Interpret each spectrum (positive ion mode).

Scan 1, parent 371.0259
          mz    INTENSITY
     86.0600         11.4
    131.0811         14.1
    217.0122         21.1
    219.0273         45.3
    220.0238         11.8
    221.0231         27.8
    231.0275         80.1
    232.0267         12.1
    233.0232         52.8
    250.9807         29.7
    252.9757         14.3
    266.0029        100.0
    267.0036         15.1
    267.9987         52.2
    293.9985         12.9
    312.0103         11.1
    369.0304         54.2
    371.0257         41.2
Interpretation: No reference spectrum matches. No confident formula. By mass alone: 86.0600 C4H8NO+. Elutes at 7.4 min.

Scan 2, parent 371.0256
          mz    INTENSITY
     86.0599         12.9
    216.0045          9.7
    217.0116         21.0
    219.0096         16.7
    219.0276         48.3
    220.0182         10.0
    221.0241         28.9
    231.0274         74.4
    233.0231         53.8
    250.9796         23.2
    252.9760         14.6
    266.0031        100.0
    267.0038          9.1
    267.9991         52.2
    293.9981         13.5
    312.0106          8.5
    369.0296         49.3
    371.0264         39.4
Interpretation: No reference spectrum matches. No confident formula. By mass alone: 86.0599 C4H8NO+. Elutes at 7.4 min.

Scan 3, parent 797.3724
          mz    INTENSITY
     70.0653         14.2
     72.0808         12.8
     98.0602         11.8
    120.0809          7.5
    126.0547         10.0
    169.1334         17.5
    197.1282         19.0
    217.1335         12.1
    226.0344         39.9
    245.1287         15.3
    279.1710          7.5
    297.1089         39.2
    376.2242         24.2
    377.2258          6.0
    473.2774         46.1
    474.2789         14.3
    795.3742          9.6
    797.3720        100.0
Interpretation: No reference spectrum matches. No confident formula. By mass alone: 120.0809 C8H10N+, 72.0808 C4H10N+, 70.0653 C4H8N+. Elutes at 7.7 min.

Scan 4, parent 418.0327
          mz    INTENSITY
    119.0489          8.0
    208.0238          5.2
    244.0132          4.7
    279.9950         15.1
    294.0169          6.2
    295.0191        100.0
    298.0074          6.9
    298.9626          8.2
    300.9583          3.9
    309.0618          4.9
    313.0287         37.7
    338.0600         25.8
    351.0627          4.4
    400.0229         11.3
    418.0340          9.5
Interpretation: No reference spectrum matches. Ranked ion formulas (unconfirmed): C13H18NNaO9PS+ (100% of fragment height). Mass differences fit H2O to 400.0229. Elutes at 8.3 min.

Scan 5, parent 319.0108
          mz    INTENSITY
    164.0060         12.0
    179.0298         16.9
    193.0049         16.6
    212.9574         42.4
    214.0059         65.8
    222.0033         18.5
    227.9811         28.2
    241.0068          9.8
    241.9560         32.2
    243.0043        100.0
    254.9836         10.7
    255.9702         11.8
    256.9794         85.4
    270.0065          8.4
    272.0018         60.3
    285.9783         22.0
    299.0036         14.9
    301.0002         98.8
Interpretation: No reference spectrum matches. Ranked ion formulas (unconfirmed): C12H7ClF3N2O3+ (82% of fragment height). Mass differences fit H2O to 301.0002, HF to 299.0036. Elutes at 8.1 min.

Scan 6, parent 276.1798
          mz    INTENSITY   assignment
     70.0644          4.8     C4H8N+
     71.0492         16.2     C4H7O+
     84.0817          6.3    C5H10N+
     85.0647          9.5     C5H9O+
     86.0604         14.9    C4H8NO+
    104.0704         22.5  C4H10NO2+
    114.0552          7.1   C5H8NO2+
    117.0538          4.9    C5H9O3+
    127.1113         13.4    C8H15O+
    130.0490          7.4   C5H8NO3+
    131.0818          7.4
    132.0654         15.0  C5H10NO3+
    148.0969         10.5  C6H14NO3+
    150.0761        100.0  C5H12NO4+
    151.0777          6.8
    228.1979          5.4
    274.2010          9.4
    276.1798         13.9 C13H26NO5+ precursor
Interpretation: Ion formula probably C13H26NO5+. Elutes at 7.2 min.

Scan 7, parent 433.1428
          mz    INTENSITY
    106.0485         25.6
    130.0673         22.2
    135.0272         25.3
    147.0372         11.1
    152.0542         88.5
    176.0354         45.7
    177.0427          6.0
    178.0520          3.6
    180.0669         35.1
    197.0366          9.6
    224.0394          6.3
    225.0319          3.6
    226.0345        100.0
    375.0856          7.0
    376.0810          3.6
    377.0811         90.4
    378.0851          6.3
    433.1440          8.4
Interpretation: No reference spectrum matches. Ranked ion formulas (unconfirmed): C21H25N2O6S+ (91% of fragment height). Mass differences fit C4H8 to 377.0811. By mass alone: 106.0485 C3H8NO3+. Elutes at 7.7 min.

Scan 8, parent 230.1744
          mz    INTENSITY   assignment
     71.0489         18.9     C4H7O+
     86.0597         80.0    C4H8NO+
    104.0701         40.6  C4H10NO2+
    109.1014          5.4     C8H13+
    127.1110         11.6    C8H15O+
    230.1743        100.0 C12H24NO3+ precursor
Interpretation: [M+H]+ of C12H23NO3; a weak lead is Gly-C10:0, CCCCCCCCCC(=O)NCC(=O)O or something close to it. Class: Carboxylic acids and derivatives. Elutes at 8.0 min.
Structure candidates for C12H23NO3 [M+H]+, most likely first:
GABA-C8:0, CCCCCCCC(=O)NCCCC(=O)O: 23%
Gly-C10:0, CCCCCCCCCC(=O)NCC(=O)O: 4%
something else: 73%

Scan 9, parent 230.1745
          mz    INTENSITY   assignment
     71.0487         13.3     C4H7O+
     86.0599         63.7    C4H8NO+
     87.0623          4.0
    104.0706         37.7  C4H10NO2+
    109.1012          5.8     C8H13+
    127.1109         10.3    C8H15O+
    156.1380          4.2   C9H18NO+
    212.1627          4.7
    230.1748        100.0 C12H24NO3+ precursor
Interpretation: [M+H]+ of C12H23NO3; a weak lead is Gly-C10:0, CCCCCCCCCC(=O)NCC(=O)O or something close to it. Class: Carboxylic acids and derivatives. Elutes at 8.0 min.
Structure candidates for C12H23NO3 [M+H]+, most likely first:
GABA-C8:0, CCCCCCCC(=O)NCCCC(=O)O: 23%
Gly-C10:0, CCCCCCCCCC(=O)NCC(=O)O: 4%
something else: 73%

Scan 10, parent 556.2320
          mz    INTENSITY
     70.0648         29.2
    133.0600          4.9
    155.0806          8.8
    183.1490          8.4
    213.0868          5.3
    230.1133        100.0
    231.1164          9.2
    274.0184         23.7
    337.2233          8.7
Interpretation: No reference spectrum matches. Ranked ion formulas (unconfirmed): C21H38N3O14+ (100% of fragment height). By mass alone: 70.0648 C4H8N+. Elutes at 7.6 min.

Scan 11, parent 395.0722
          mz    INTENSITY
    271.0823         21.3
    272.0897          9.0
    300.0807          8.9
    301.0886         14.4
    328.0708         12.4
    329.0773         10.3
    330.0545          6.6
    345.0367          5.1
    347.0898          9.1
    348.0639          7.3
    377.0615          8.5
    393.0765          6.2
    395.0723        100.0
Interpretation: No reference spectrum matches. Ranked ion formulas (unconfirmed): C17H19N2O5S2+ (86% of fragment height). Mass differences fit H2O to 377.0615. Elutes at 7.5 min.

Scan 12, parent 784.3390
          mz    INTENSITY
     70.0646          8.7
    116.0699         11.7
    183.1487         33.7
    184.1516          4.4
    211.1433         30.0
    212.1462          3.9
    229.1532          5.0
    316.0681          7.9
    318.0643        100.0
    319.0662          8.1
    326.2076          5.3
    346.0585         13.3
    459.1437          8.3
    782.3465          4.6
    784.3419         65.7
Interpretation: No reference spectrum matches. No confident formula. By mass alone: 116.0699 C5H10NO2+, 70.0646 C4H8N+. Elutes at 8.2 min.

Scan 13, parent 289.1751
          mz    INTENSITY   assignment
     86.0599         21.8    C4H8NO+
    101.0708          7.4   C4H9N2O+
    112.0392         29.3   C5H6NO2+
    127.1117         12.6    C8H15O+
    130.0496        100.0   C5H8NO3+
    131.0529          5.1
    145.0606          4.8  C5H9N2O3+
    163.0707         26.0 C5H11N2O4+
Interpretation: C13H25N2O5+; most likely C13H24N2O5 as [M+H]+. No structure assigned. Elutes at 7.6 min.

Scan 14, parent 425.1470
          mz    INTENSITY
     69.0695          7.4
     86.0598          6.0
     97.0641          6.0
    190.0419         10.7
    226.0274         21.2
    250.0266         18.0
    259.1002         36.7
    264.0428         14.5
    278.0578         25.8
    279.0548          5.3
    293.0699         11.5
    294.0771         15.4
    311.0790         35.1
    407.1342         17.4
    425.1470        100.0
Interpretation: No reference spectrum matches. Ranked ion formulas (unconfirmed): C20H26ClN2O6+ (100% of fragment height). By mass alone: 86.0598 C4H8NO+, 69.0695 C5H9+. Elutes at 8.0 min.

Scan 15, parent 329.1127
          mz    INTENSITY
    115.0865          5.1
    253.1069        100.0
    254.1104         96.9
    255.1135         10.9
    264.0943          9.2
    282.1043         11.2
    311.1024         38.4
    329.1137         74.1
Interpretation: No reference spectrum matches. No confident formula. Mass differences fit H2O to 311.1024. By mass alone: 115.0865 C5H11N2O+. Elutes at 7.6 min.

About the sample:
Organism or sample type: Burkholderia cenocepacia
Mass spectrometer: impact II
This injection: method: positive mode, impact II; strain: K56-2; genotype: hmgA mutant (pyomelanin-producing); extract: C18 SPE; medium: M9 minimal medium
Study: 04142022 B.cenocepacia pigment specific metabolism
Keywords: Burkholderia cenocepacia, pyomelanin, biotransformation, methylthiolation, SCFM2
